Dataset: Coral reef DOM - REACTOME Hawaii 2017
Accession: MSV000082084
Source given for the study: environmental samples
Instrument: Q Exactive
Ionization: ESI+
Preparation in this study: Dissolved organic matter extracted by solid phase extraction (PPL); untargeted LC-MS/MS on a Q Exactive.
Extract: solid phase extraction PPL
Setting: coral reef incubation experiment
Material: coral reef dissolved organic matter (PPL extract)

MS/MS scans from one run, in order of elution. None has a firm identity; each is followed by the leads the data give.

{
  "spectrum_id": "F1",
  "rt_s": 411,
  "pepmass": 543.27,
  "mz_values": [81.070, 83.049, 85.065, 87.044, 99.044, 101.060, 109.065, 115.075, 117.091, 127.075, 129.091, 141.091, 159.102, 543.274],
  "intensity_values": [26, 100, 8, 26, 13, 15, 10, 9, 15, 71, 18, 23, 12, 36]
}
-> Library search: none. Formula: undetermined. Small ions: 159.102 C8H15O3+, 141.091 C8H13O2+, 129.091 C7H13O2+, 127.075 C7H11O2+, 117.091 C6H13O2+, 115.075 C6H11O2+, 109.065 C7H9O+, 101.060 C5H9O2+, 99.044 C5H7O2+, 87.044 C4H7O2+, 85.065 C5H9O+, 83.049 C5H7O+, 81.070 C6H9+.

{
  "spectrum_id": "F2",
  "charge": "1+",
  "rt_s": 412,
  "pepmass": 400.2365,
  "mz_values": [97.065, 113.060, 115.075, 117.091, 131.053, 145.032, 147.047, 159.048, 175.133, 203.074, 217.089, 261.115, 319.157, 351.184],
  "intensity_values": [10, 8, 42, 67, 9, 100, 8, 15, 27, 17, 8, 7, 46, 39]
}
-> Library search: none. Formula: undetermined. Small ions: 117.091 C6H13O2+, 115.075 C6H11O2+, 113.060 C6H9O2+, 97.065 C6H9O+.

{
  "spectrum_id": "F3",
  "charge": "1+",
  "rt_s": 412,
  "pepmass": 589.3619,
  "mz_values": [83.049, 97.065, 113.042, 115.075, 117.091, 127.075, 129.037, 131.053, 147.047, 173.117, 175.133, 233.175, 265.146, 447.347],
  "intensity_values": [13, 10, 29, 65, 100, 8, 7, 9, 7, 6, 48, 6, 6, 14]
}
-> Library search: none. Formula: undetermined. Small ions: 173.117 C9H17O3+, 127.075 C7H11O2+, 117.091 C6H13O2+, 115.075 C6H11O2+, 97.065 C6H9O+, 83.049 C5H7O+.

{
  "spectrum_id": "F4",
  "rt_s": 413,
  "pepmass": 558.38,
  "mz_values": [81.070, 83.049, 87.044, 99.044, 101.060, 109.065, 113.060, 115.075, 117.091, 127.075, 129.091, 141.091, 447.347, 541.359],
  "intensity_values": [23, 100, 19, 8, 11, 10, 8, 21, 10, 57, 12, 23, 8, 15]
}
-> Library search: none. Formula: undetermined. Small ions: 141.091 C8H13O2+, 129.091 C7H13O2+, 127.075 C7H11O2+, 117.091 C6H13O2+, 115.075 C6H11O2+, 113.060 C6H9O2+, 109.065 C7H9O+, 101.060 C5H9O2+, 99.044 C5H7O2+, 87.044 C4H7O2+, 83.049 C5H7O+, 81.070 C6H9+.

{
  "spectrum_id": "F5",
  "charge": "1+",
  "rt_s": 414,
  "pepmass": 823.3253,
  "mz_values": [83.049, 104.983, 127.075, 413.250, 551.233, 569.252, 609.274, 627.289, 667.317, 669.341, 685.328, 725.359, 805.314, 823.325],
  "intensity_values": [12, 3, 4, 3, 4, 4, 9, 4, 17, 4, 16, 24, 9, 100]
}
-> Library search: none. Formula: undetermined. Small ions: 127.075 C7H11O2+, 83.049 C5H7O+.

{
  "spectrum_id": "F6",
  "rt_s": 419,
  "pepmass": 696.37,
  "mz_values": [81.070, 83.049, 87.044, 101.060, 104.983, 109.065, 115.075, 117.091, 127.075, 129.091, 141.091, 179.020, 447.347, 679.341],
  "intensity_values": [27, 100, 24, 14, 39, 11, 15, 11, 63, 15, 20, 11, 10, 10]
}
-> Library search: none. Formula: undetermined. Small ions: 141.091 C8H13O2+, 129.091 C7H13O2+, 127.075 C7H11O2+, 117.091 C6H13O2+, 115.075 C6H11O2+, 109.065 C7H9O+, 101.060 C5H9O2+, 87.044 C4H7O2+, 83.049 C5H7O+, 81.070 C6H9+.

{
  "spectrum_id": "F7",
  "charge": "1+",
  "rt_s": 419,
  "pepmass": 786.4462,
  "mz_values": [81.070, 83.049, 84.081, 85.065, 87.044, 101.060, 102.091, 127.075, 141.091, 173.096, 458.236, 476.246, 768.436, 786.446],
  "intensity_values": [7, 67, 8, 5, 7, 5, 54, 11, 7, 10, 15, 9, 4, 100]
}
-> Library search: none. Formula: undetermined. Small ions: 141.091 C8H13O2+, 127.075 C7H11O2+, 102.091 C5H12NO+, 101.060 C5H9O2+, 87.044 C4H7O2+, 85.065 C5H9O+, 84.081 C5H10N+, 83.049 C5H7O+, 81.070 C6H9+.

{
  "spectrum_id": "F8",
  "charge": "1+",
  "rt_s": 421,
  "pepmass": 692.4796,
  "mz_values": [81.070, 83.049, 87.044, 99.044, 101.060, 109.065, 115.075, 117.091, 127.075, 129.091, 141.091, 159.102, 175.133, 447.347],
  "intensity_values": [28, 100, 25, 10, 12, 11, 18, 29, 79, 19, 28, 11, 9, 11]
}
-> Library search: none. Formula: undetermined. Small ions: 159.102 C8H15O3+, 141.091 C8H13O2+, 129.091 C7H13O2+, 127.075 C7H11O2+, 117.091 C6H13O2+, 115.075 C6H11O2+, 109.065 C7H9O+, 101.060 C5H9O2+, 99.044 C5H7O2+, 87.044 C4H7O2+, 83.049 C5H7O+, 81.070 C6H9+.

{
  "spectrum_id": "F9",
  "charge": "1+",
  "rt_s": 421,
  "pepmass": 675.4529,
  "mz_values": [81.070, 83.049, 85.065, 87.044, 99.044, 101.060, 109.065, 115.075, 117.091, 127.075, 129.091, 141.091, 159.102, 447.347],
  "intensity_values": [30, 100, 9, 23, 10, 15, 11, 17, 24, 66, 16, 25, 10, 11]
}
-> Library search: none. Formula: undetermined. Small ions: 159.102 C8H15O3+, 141.091 C8H13O2+, 129.091 C7H13O2+, 127.075 C7H11O2+, 117.091 C6H13O2+, 115.075 C6H11O2+, 109.065 C7H9O+, 101.060 C5H9O2+, 99.044 C5H7O2+, 87.044 C4H7O2+, 85.065 C5H9O+, 83.049 C5H7O+, 81.070 C6H9+.

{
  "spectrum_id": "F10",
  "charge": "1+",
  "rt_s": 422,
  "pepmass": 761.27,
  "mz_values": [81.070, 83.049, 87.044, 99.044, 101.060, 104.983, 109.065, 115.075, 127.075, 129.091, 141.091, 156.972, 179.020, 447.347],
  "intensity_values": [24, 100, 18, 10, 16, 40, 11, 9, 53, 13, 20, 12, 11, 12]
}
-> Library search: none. Formula: undetermined. Small ions: 141.091 C8H13O2+, 129.091 C7H13O2+, 127.075 C7H11O2+, 115.075 C6H11O2+, 109.065 C7H9O+, 101.060 C5H9O2+, 99.044 C5H7O2+, 87.044 C4H7O2+, 83.049 C5H7O+, 81.070 C6H9+.

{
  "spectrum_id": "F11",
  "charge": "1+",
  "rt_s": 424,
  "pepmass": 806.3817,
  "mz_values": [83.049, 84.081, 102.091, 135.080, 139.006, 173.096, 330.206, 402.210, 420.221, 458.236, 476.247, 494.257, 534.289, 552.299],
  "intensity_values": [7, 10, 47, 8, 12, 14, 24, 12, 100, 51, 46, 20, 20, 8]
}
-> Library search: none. Formula: undetermined. Small ions: 135.080 C9H11O+, 102.091 C5H12NO+, 84.081 C5H10N+, 83.049 C5H7O+.

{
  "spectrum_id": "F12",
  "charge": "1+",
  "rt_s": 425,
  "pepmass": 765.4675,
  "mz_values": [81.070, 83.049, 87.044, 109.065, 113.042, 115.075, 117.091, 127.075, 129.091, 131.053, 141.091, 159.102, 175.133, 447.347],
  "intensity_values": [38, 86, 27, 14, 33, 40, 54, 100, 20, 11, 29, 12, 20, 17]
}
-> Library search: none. Formula: undetermined. Small ions: 159.102 C8H15O3+, 141.091 C8H13O2+, 129.091 C7H13O2+, 127.075 C7H11O2+, 117.091 C6H13O2+, 115.075 C6H11O2+, 109.065 C7H9O+, 87.044 C4H7O2+, 83.049 C5H7O+, 81.070 C6H9+.

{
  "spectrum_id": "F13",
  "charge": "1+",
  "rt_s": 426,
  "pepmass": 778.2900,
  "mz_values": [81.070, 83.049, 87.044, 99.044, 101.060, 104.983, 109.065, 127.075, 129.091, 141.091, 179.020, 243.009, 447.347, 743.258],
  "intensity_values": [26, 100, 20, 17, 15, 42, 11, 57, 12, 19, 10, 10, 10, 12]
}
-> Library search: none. Formula: undetermined. Small ions: 141.091 C8H13O2+, 129.091 C7H13O2+, 127.075 C7H11O2+, 109.065 C7H9O+, 101.060 C5H9O2+, 99.044 C5H7O2+, 87.044 C4H7O2+, 83.049 C5H7O+, 81.070 C6H9+.

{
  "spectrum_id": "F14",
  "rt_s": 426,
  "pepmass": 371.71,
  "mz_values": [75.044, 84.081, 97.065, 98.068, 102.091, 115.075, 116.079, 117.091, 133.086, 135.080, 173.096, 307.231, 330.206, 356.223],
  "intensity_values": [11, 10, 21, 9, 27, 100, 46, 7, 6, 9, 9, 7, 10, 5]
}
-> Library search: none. Formula: undetermined. Small ions: 135.080 C9H11O+, 133.086 C6H13O3+, 117.091 C6H13O2+, 115.075 C6H11O2+, 102.091 C5H12NO+, 97.065 C6H9O+, 84.081 C5H10N+, 75.044 C3H7O2+.

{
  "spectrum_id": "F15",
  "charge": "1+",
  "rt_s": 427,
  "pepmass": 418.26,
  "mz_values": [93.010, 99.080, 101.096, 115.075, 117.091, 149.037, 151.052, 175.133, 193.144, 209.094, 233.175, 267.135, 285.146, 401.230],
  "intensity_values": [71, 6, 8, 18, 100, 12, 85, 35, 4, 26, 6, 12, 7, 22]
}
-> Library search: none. Formula: undetermined. Small ions: 117.091 C6H13O2+, 115.075 C6H11O2+, 101.096 C6H13O+, 99.080 C6H11O+.

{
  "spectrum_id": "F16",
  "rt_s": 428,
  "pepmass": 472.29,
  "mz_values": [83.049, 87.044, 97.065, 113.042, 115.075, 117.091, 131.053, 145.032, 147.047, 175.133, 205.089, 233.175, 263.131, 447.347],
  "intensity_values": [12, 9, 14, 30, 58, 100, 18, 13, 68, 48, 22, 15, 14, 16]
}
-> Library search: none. Formula: undetermined. Small ions: 117.091 C6H13O2+, 115.075 C6H11O2+, 97.065 C6H9O+, 87.044 C4H7O2+, 83.049 C5H7O+.

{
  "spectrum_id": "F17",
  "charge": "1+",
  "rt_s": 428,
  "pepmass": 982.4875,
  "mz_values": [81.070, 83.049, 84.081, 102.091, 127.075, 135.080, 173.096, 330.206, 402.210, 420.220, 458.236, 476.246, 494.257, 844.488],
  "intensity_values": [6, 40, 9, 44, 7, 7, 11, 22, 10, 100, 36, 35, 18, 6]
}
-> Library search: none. Formula: undetermined. Small ions: 135.080 C9H11O+, 127.075 C7H11O2+, 102.091 C5H12NO+, 84.081 C5H10N+, 83.049 C5H7O+, 81.070 C6H9+.

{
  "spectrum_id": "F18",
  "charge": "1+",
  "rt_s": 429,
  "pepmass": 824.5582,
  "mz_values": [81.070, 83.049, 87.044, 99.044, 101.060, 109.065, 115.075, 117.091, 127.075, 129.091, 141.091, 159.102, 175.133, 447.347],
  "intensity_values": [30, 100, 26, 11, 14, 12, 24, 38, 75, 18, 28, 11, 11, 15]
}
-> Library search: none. Formula: undetermined. Small ions: 159.102 C8H15O3+, 141.091 C8H13O2+, 129.091 C7H13O2+, 127.075 C7H11O2+, 117.091 C6H13O2+, 115.075 C6H11O2+, 109.065 C7H9O+, 101.060 C5H9O2+, 99.044 C5H7O2+, 87.044 C4H7O2+, 83.049 C5H7O+, 81.070 C6H9+.

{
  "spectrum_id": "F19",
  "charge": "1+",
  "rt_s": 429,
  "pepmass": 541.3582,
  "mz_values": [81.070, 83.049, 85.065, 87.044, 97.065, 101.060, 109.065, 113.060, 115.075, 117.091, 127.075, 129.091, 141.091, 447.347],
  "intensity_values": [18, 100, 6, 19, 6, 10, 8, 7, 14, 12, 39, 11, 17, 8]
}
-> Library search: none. Formula: undetermined. Small ions: 141.091 C8H13O2+, 129.091 C7H13O2+, 127.075 C7H11O2+, 117.091 C6H13O2+, 115.075 C6H11O2+, 113.060 C6H9O2+, 109.065 C7H9O+, 101.060 C5H9O2+, 97.065 C6H9O+, 87.044 C4H7O2+, 85.065 C5H9O+, 83.049 C5H7O+, 81.070 C6H9+.

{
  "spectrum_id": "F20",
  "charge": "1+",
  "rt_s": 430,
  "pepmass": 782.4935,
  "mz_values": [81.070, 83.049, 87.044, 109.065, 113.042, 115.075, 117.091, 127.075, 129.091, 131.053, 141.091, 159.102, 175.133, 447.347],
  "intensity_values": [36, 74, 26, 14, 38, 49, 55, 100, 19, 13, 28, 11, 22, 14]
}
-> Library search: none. Formula: undetermined. Small ions: 159.102 C8H15O3+, 141.091 C8H13O2+, 129.091 C7H13O2+, 127.075 C7H11O2+, 117.091 C6H13O2+, 115.075 C6H11O2+, 109.065 C7H9O+, 87.044 C4H7O2+, 83.049 C5H7O+, 81.070 C6H9+.

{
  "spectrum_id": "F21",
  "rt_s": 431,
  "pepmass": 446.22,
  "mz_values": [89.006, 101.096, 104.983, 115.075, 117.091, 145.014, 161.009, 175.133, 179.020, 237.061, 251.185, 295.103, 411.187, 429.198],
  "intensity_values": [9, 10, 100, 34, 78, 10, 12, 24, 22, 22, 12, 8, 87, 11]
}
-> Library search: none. Formula: undetermined. Small ions: 117.091 C6H13O2+, 115.075 C6H11O2+, 101.096 C6H13O+.

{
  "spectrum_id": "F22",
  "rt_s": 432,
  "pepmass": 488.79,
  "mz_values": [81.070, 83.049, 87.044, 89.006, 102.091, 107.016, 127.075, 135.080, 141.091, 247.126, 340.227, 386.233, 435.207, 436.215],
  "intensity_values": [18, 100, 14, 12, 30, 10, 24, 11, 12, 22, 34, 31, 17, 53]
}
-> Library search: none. Formula: undetermined. Small ions: 141.091 C8H13O2+, 135.080 C9H11O+, 127.075 C7H11O2+, 102.091 C5H12NO+, 87.044 C4H7O2+, 83.049 C5H7O+, 81.070 C6H9+.

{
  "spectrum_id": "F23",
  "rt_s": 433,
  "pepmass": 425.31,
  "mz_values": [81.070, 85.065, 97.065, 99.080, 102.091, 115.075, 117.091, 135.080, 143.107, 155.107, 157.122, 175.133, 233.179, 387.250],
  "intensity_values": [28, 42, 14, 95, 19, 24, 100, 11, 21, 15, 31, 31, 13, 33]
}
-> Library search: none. Formula: undetermined. Small ions: 157.122 C9H17O2+, 155.107 C9H15O2+, 143.107 C8H15O2+, 135.080 C9H11O+, 117.091 C6H13O2+, 115.075 C6H11O2+, 102.091 C5H12NO+, 99.080 C6H11O+, 97.065 C6H9O+, 85.065 C5H9O+, 81.070 C6H9+.

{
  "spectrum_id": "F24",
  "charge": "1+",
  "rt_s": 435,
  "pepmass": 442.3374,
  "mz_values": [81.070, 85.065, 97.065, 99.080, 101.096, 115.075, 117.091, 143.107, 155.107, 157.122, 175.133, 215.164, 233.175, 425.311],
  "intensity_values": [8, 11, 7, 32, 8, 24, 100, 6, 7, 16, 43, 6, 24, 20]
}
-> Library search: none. Formula: undetermined. Small ions: 157.122 C9H17O2+, 155.107 C9H15O2+, 143.107 C8H15O2+, 117.091 C6H13O2+, 115.075 C6H11O2+, 101.096 C6H13O+, 99.080 C6H11O+, 97.065 C6H9O+, 85.065 C5H9O+, 81.070 C6H9+.

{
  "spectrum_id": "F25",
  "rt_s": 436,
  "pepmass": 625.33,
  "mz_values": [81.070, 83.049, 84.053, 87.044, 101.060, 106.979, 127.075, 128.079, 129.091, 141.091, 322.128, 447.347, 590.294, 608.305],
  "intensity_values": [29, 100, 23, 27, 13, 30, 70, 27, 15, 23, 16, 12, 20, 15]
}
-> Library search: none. Formula: undetermined. Small ions: 141.091 C8H13O2+, 129.091 C7H13O2+, 127.075 C7H11O2+, 101.060 C5H9O2+, 87.044 C4H7O2+, 83.049 C5H7O+, 81.070 C6H9+.

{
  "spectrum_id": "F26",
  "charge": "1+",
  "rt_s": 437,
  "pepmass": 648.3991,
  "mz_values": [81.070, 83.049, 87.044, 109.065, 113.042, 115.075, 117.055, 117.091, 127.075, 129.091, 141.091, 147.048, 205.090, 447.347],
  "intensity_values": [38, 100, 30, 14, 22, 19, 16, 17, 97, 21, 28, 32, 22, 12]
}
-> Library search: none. Formula: undetermined. Small ions: 141.091 C8H13O2+, 129.091 C7H13O2+, 127.075 C7H11O2+, 117.091 C6H13O2+, 117.055 C5H9O3+, 115.075 C6H11O2+, 109.065 C7H9O+, 87.044 C4H7O2+, 83.049 C5H7O+, 81.070 C6H9+.

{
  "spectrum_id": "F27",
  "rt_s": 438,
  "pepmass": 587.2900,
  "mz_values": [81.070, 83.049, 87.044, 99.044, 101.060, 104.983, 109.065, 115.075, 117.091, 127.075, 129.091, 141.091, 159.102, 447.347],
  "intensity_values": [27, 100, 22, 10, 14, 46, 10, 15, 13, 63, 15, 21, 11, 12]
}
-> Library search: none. Formula: undetermined. Small ions: 159.102 C8H15O3+, 141.091 C8H13O2+, 129.091 C7H13O2+, 127.075 C7H11O2+, 117.091 C6H13O2+, 115.075 C6H11O2+, 109.065 C7H9O+, 101.060 C5H9O2+, 99.044 C5H7O2+, 87.044 C4H7O2+, 83.049 C5H7O+, 81.070 C6H9+.

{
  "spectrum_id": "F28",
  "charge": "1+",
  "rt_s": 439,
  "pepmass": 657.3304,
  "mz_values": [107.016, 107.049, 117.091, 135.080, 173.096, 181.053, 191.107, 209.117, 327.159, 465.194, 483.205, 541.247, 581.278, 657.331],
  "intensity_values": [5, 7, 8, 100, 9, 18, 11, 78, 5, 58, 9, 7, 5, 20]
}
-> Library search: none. Formula: undetermined. Small ions: 135.080 C9H11O+, 117.091 C6H13O2+, 107.049 C7H7O+.

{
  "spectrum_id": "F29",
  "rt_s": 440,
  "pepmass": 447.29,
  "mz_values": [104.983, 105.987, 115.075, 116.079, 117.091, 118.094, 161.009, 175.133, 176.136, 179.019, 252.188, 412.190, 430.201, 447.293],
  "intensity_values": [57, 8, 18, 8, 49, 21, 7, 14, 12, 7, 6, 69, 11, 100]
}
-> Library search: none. Formula: undetermined. Small ions: 117.091 C6H13O2+, 115.075 C6H11O2+.
